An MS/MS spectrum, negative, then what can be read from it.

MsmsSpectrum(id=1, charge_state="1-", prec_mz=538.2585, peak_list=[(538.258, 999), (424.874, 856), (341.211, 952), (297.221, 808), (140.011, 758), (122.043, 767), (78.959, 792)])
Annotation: Tentatively the lipid LPE 20:4;O (C25H44NO8P, [M+Na-2H]-). Another ion of the same compound would help confirm this. (p = 0.50). RT = 797 s Energy setting: 40.
Peak assignments: 538.258 C25H42NNaO8P- (precursor); 78.959 O3P-

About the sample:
Source: Mus musculus
MS platform: Thermo Q Exactive HF hybrid Orbitrap
Material: anterior cingulate cortex
Genotype: Shank3b knockout
Sample: treatment: KO; chromatography: Reversed phase; Thermo Hypersil GOLD aQ (100 x 2.1mm,1.9um); sample source: Anterior Cingulate Cortex
Dataset: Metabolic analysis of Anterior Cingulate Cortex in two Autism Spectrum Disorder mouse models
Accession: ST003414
